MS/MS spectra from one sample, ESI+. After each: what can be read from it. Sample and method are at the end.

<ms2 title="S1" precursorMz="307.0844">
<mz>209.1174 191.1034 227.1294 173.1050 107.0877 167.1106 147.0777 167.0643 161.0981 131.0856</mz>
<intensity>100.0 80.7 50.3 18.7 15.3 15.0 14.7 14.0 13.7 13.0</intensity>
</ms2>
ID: Ion formula probably C12H19O7S+. A better scan would help confirm this. Eluted at 100 s.

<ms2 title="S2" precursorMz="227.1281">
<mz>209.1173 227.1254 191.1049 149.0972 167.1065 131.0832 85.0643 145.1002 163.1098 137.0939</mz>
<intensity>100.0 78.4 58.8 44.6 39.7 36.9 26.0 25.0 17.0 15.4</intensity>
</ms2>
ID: Mass differences fit H2O to 209.1173, C2H4O2 to 167.1065. No formula scored well. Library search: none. Eluted at 124 s.

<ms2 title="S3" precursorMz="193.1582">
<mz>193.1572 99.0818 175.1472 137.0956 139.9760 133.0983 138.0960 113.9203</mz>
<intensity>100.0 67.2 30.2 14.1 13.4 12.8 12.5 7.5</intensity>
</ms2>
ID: Ion formula probably C13H21O+. A better scan would help confirm this. Eluted at 148 s.

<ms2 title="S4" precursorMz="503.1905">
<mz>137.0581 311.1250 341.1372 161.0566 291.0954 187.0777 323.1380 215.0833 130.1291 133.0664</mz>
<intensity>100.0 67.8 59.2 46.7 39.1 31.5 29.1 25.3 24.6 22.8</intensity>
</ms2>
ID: The ion is C26H31O10+. A better scan would help confirm this. Some main peaks are unassigned, so the spectrum may be mixed. Eluted at 163 s.

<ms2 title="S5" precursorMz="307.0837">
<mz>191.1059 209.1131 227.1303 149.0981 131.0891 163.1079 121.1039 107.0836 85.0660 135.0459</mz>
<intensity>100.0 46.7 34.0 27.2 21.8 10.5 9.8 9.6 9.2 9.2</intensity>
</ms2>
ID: Ion formula probably C12H19O7S+. A better scan would help confirm this. Some main peaks are unassigned, so the spectrum may be mixed. Eluted at 103 s.

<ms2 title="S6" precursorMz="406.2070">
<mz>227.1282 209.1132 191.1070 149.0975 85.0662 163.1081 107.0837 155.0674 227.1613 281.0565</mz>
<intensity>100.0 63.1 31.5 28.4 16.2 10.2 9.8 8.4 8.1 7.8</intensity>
<ion>"C12H19O4+" "" "C12H15O2+" "" "" "" "" "" "" ""</ion>
</ms2>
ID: Likely formula C18H28O9 ([M+NH4]+, ion C18H32NO9+). A better scan would help confirm this. Confidence 0.92. Eluted at 130 s.
Structure candidates for C18H28O9 [M+NH4]+, most likely first: 12:4+3O fatty acyl hexoside, O=C(O)CC1CCC(=O)C1CC=CCCOC1OC(CO)C(O)C(O)C1O 0.18 | something else 0.82

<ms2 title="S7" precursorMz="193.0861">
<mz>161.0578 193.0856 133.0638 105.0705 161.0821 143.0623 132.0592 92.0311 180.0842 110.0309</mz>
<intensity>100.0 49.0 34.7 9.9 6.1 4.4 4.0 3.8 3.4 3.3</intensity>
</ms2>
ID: The ion is C11H13O3+. A better scan would help confirm this. Some main peaks are unassigned, so the spectrum may be mixed. Eluted at 116 s.

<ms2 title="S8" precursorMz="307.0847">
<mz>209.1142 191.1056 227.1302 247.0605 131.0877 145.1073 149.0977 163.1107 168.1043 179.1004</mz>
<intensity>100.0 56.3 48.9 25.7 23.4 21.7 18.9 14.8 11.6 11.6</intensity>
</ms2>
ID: The ion is C12H19O7S+. A better scan would help confirm this. Some main peaks are unassigned, so the spectrum may be mixed. Eluted at 108 s.

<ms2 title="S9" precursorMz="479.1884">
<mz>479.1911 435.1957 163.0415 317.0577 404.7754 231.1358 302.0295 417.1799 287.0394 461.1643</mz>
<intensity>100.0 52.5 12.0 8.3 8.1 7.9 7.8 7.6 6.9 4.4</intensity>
<ion>"C22H32NaO10+ (precursor)" "C21H32NaO8+ (CO2 lost)" "" "" "" "C13H20NaO2+" "" "" "C11H11O9+" ""</ion>
</ms2>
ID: Likely formula C22H32O10 ([M+Na]+, ion C22H32NaO10+). A better scan would help confirm this. Confidence 0.90. Eluted at 190 s.
Structure candidates for C22H32O10 [M+Na]+, most likely first: CC1=CC(=O)CC(C)(C)C1C=CC(C)OC1OC(COC(=O)CC(=O)O)C(O)C(O)C1O (in silico) 0.14 | something else 0.86

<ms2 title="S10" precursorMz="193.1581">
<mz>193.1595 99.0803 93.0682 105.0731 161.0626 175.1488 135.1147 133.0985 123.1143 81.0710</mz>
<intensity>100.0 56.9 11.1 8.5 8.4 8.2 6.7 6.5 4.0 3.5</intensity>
<ion>"C13H21O+ (precursor)" "C6H11O+ (C7H10 lost)" "" "" "" "C13H19+ (H2O lost)" "" "" "" ""</ion>
</ms2>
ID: Likely formula C13H20O ([M+H]+, ion C13H21O+). A better scan would help confirm this. Confidence 0.70. Eluted at 159 s.
Structure candidates for C13H20O [M+H]+, most likely first: Ionone, CC(=O)C=CC1C(C)=CCCC1(C)C 0.12 | pseudoionone, CC(=O)C=CC=C(C)CCC=C(C)C 0.12 | Edulan II, CC1CC=C2C(C)(C)CC=CC2(C)O1 0.03 | something else 0.73

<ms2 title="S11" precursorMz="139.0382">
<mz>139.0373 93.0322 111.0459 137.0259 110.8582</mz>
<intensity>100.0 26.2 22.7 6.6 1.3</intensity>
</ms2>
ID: Ion formula probably C7H7O3+. A better scan would help confirm this. Eluted at 61 s.

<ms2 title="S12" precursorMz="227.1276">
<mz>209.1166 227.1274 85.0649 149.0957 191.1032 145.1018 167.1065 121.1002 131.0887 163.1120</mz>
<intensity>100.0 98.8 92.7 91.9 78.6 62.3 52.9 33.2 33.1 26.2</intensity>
<ion>"C12H17O3+ (H2O lost)" "C12H19O4+ (precursor)" "C5H9O+" "C10H13O+ (C2H6O3 lost)" "" "C11H13+ (CH6O4 lost)" "C10H15O2+ (C2H4O2 lost)" "C9H13+" "" "C11H15O+ (CH2O2 + H2O lost)"</ion>
</ms2>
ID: [M+H]+ of C12H18O4; a weak lead is 12-hydroxyjasmonic acid, O=C(O)CC1CCC(=O)C1CC=CCCO or something close to it. Confidence 0.69. Eluted at 122 s.
Structure candidates for C12H18O4 [M+H]+, most likely first: 12-hydroxyjasmonic acid, O=C(O)CC1CCC(=O)C1CC=CCCO 0.22 | 4'-hydroxyjasmonic acid, CC(O)C=CCC1C(=O)CCC1CC(=O)O 0.03 | something else 0.75

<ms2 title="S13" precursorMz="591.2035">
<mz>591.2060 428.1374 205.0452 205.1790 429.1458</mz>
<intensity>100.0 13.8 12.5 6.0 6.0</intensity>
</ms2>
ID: Ion formula probably C27H36NaO13+. A better scan would help confirm this. Eluted at 138 s.

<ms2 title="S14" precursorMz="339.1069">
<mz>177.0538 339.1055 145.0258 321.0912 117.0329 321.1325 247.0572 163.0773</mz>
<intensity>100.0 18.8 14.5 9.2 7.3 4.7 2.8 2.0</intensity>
<ion>"C10H9O3+" "C16H19O8+ (precursor)" "" "" "C8H5O+" "" "" ""</ion>
</ms2>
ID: Likely formula C16H20O9 ([M+H-H2O]+, ion C16H19O8+). A better scan would help confirm this. Confidence 0.72. Eluted at 205 s.
Structure candidates for C16H20O9 [M+H-H2O]+, most likely first: HY-N2723, COc1cc(C=CC(=O)OCC2OC(O)C(O)C(O)C2O)ccc1O 0.16 | Feruloyl Hexoside, COc1cc(C=CC(=O)OC2OC(CO)C(O)C(O)C2O)ccc1O 0.11 | something else 0.73

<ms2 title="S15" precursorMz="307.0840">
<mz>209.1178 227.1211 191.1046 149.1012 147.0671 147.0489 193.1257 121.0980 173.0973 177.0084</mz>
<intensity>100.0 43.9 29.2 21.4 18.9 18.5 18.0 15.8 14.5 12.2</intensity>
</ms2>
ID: The ion is C12H19O7S+. A better scan would help confirm this. Eluted at 106 s.

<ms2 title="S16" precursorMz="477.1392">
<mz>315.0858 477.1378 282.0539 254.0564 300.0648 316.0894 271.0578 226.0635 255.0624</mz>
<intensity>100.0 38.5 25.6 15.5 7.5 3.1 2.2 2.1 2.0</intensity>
<ion>"C17H15O6+" "C23H25O11+ (precursor)" "" "C15H10O4+•" "" "" "" "" ""</ion>
</ms2>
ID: Ion formula probably C23H25O11+. A better scan would help confirm this. Confidence 0.73. Eluted at 206 s.

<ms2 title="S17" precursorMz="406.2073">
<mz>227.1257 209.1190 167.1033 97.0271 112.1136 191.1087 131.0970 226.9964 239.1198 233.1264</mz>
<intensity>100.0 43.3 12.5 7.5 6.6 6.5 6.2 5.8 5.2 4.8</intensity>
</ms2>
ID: The ion is C18H32NO9+. A better scan would help confirm this. Eluted at 122 s.

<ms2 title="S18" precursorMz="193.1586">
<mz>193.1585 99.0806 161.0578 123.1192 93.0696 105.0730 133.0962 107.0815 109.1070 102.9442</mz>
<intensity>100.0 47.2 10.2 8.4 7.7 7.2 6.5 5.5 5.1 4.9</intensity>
<ion>"C13H21O+ (precursor)" "C6H11O+ (C7H10 lost)" "" "" "C7H9+" "" "" "" "" ""</ion>
</ms2>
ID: The ion is C13H21O+. A better scan would help confirm this. Confidence 0.98. Eluted at 163 s.
Structure candidates for C13H20O [M+H]+, most likely first: beta-ionone, CC(=O)C=CC1=C(C)CCCC1(C)C 0.20 | something else 0.80

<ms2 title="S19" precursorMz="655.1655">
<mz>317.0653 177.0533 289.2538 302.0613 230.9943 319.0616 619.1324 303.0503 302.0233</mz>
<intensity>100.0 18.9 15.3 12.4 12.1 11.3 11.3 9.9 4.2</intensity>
<ion>"C16H13O7+" "C10H9O3+" "" "C12H14O9+•" "" "C19H11O5+" "" "C15H11O7+" ""</ion>
</ms2>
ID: Ion formula probably C32H31O15+. Confidence 0.59. Eluted at 206 s.
Structure candidates for C32H30O15 [M+H]+, most likely first: isorhamnetin 3-O-(6"-O-feruloyl)-glucoside, COc1cc(C=CC(=O)OCC2OC(Oc3c(-c4ccc(O)c(OC)c4)oc4cc(O)cc(O)c4c3=O)C(O)C(O)C2O)ccc1O 0.17 | COc1cc(C=CC(=O)OCC2OC(Oc3cc(O)c4c(=O)c(O)c(-c5ccc(O)c(OC)c5)oc4c3)C(O)C(O)C2O)ccc1O 0.08 | COc1cc(C=CC(=O)OCC2OC(Oc3c(-c4ccc(O)cc4)oc4cc(O)c(OC)c(O)c4c3=O)C(O)C(O)C2O)ccc1O 0.04 | COc1cc(C=CC(=O)OC2C(Oc3c(-c4ccc(O)cc4)oc4c(O)c(OC)cc(O)c4c3=O)OC(CO)C(O)C2O)ccc1O 0.04 | something else 0.67

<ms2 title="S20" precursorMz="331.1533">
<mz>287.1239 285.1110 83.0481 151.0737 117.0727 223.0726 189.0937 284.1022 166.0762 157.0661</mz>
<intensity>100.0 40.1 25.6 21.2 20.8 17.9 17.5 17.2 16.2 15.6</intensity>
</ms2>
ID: The ion is C19H23O5+. A better scan would help confirm this. Some main peaks are unassigned, so the spectrum may be mixed. Eluted at 167 s.

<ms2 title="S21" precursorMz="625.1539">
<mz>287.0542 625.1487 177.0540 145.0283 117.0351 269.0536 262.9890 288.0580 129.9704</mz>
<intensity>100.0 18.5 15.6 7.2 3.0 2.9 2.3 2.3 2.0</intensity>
<ion>"C15H11O6+" "C31H29O14+ (precursor)" "C10H9O3+" "C9H5O2+" "" "" "" "" ""</ion>
</ms2>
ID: [M+H]+ of C31H28O14; a weak lead is COc1cc(C=CC(=O)OCC2OC(Oc3cc(O)c4c(=O)cc(-c5ccc(O)c(O)c5)oc4c3)C(O)C(O)C2O)ccc1O or something close to it. Confidence 0.52. Eluted at 198 s.
Structure candidates for C31H28O14 [M+H]+, most likely first: COc1cc(C=CC(=O)OCC2OC(Oc3cc(O)c4c(=O)cc(-c5ccc(O)c(O)c5)oc4c3)C(O)C(O)C2O)ccc1O 0.11 | something else 0.89

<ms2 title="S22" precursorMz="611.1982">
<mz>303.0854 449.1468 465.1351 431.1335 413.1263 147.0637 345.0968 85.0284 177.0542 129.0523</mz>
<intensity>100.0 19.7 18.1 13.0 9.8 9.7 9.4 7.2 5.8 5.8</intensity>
<ion>"C16H15O6+" "" "" "C22H23O9+" "C15H25O13+" "" "C18H17O7+" "C4H5O2+" "C10H9O3+" ""</ion>
</ms2>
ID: [M+H]+ of C28H34O15; a weak lead is Hesperidin, COc1ccc(C2CC(=O)c3c(O)cc(OC4OC(COC5OC(C)C(O)C(O)C5O)C(O)C(O)C4O)cc3O2)cc1O or something close to it. Class: Flavonoids. Confidence 0.66. Eluted at 181 s.
Structure candidates for C28H34O15 [M+H]+, most likely first: Hesperidin, COc1ccc(C2CC(=O)c3c(O)cc(OC4OC(COC5OC(C)C(O)C(O)C5O)C(O)C(O)C4O)cc3O2)cc1O 0.66 | Clematin, COc1cc(C2CC(=O)c3c(O)cc(OC4OC(COC5OC(C)C(O)C(O)C5O)C(O)C(O)C4O)cc3O2)ccc1O 0.04 | Neohesperidin, COc1ccc(C2CC(=O)c3c(O)cc(OC4OC(CO)C(O)C(O)C4OC4OC(C)C(O)C(O)C4O)cc3O2)cc1O 0.04 | COc1ccc(C=CC(=O)c2c(O)cc(OC3OC(CO)C(O)C(O)C3OC3OC(C)C(O)C(O)C3O)cc2O)cc1O 0.03 | something else 0.23

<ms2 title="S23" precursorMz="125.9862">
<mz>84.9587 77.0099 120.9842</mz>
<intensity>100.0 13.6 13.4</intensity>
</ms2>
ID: Likely calcium adduct ion: CaC3H4NO2+. A better scan would help confirm this. Confidence 0.88. Eluted at 67 s.

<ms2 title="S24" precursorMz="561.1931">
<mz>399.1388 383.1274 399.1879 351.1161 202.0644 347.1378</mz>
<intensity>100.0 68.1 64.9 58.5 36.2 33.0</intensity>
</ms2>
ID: Ion formula probably C26H34NaO12+. Eluted at 135 s.

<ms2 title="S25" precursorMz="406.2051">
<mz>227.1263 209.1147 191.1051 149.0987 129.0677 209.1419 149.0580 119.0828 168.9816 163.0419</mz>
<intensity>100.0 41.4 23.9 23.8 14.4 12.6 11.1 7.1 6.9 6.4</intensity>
<ion>"C12H19O4+" "" "C12H15O2+" "" "" "C12H19NO2+•" "" "" "" ""</ion>
</ms2>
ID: Likely formula C18H28O9 ([M+NH4]+, ion C18H32NO9+). A better scan would help confirm this. Confidence 0.92. Eluted at 127 s.
Structure candidates for C18H28O9 [M+NH4]+, most likely first: 12:4+3O fatty acyl hexoside, O=C(O)CC1CCC(=O)C1CC=CCCOC1OC(CO)C(O)C(O)C1O 0.18 | something else 0.82

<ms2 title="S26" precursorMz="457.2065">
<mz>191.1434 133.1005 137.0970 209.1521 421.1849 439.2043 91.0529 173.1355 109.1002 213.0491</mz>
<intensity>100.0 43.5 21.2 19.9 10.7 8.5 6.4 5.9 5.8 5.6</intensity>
<ion>"C13H19O+" "C10H13+" "" "C13H21O2+" "C22H29O8+ (2 H2O lost)" "" "" "" "C8H13+" ""</ion>
</ms2>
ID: Likely formula C22H32O10 ([M+H]+, ion C22H33O10+). A better scan would help confirm this. Confidence 0.90. Eluted at 195 s.
Structure candidates for C22H32O10 [M+H]+, most likely first: CC1=CC(=O)CC(C)(C)C1C=CC(C)OC1OC(COC(=O)CC(=O)O)C(O)C(O)C1O (in silico) 0.19 | something else 0.81

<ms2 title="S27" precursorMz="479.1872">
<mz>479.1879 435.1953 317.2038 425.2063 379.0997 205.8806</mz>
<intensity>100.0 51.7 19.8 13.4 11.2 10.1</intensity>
<ion>"C22H32NaO10+ (precursor)" "C21H32NaO8+ (CO2 lost)" "" "" "C16H20NaO9+" ""</ion>
</ms2>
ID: Likely formula C22H32O10 ([M+Na]+, ion C22H32NaO10+). A better scan would help confirm this. Confidence 0.90. Eluted at 197 s.
Structure candidates for C22H32O10 [M+Na]+, most likely first: CC1=CC(=O)CC(C)(C)C1C=CC(C)OC1OC(COC(=O)CC(=O)O)C(O)C(O)C1O (in silico) 0.14 | something else 0.86

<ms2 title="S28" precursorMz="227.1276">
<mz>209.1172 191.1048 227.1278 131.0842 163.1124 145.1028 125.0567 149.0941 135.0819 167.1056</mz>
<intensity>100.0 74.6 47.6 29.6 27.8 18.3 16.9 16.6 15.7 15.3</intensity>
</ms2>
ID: The ion is C12H19O4+. A better scan would help confirm this. Eluted at 120 s.

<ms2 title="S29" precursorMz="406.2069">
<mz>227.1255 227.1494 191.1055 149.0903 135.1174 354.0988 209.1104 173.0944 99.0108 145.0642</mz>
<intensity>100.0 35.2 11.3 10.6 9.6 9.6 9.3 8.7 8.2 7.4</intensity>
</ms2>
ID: The ion is C18H32NO9+. A better scan would help confirm this. Some main peaks are unassigned, so the spectrum may be mixed. Eluted at 126 s.

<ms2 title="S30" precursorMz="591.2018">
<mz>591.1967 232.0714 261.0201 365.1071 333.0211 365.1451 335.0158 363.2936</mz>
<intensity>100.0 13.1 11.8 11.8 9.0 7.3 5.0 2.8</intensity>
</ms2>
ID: Ranked ion formulas (unconfirmed): C22H36N2NaO15+ (92% of fragment height). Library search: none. Eluted at 151 s.

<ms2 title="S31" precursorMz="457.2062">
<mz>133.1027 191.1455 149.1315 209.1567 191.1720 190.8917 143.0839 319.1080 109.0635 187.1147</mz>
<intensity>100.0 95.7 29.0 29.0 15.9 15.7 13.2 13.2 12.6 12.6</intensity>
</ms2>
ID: The ion is C22H33O10+. A better scan would help confirm this. Some main peaks are unassigned, so the spectrum may be mixed. Eluted at 197 s.

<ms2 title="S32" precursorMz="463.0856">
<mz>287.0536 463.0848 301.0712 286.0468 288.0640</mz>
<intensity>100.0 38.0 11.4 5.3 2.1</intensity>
<ion>"C15H11O6+" "C21H19O12+ (precursor)" "C16H13O6+" "" ""</ion>
</ms2>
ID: Likely Luteolin 7-glucuronide, O=C(O)C1OC(Oc2cc(O)c3c(=O)cc(-c4ccc(O)c(O)c4)oc3c2)C(O)C(O)C1O or a close isomer (C21H18O12, [M+H]+). Class: Flavonoids. Confidence 0.70. Eluted at 189 s.
Structure candidates, most likely first: Scutellarein-7-glucuronide, O=C(O)C1OC(Oc2cc3oc(-c4ccc(O)cc4)cc(=O)c3c(O)c2O)C(O)C(O)C1O as [M+H]+ 0.28 | Luteolin 7-glucuronide, O=C(O)C1OC(Oc2cc(O)c3c(=O)cc(-c4ccc(O)c(O)c4)oc3c2)C(O)C(O)C1O as [M+H]+ 0.13 | O=C(O)C1OC(Oc2cc3c(O)cc(O)cc3[o+]c2-c2ccc(O)c(O)c2)C(O)C(O)C1O as [M]+ 0.05 | Isoscutellarein 8-o-glucuronide, O=C(O)C1OC(Oc2c(O)cc(O)c3c(=O)cc(-c4ccc(O)cc4)oc23)C(O)C(O)C1O as [M+H]+ 0.04 | O=C(O)C1OC(Oc2cc(O)c3cc(O)c(-c4ccc(O)c(O)c4)[o+]c3c2)C(O)C(O)C1O as [M]+ 0.03 | something else 0.47

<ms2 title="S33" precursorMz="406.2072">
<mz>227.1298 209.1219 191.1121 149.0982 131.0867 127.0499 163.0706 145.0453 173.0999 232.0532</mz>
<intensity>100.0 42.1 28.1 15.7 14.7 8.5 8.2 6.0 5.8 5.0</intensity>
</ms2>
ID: The ion is C18H32NO9+. A better scan would help confirm this. Eluted at 121 s.

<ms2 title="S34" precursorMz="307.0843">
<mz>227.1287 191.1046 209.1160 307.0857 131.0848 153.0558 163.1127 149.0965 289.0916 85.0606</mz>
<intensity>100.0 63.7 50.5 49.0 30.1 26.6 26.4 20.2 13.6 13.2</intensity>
<ion>"C12H19O4+ (SO3 lost)" "" "C12H17O3+ (H2O4S lost)" "C12H19O7S+ (precursor)" "C10H11+" "" "" "C10H13O+" "" ""</ion>
</ms2>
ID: Ion formula probably C12H19O7S+. Confidence 0.65. Eluted at 104 s.
Structure candidates for C12H18O7S [M+H]+, most likely first: Sulfo jasmonate, O=C(O)CC1CCC(=O)C1CC=CCCOS(=O)(=O)O 0.13 | CC(C=CCC1C(=O)CCC1CC(=O)O)OS(=O)(=O)O 0.04 | something else 0.83

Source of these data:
Sample origin: Rosmarinus officinalis
MS platform: Maxis II qTOF
Sample: setting: plant zone 6; material: leaf; method: Maxis II qTOF
Data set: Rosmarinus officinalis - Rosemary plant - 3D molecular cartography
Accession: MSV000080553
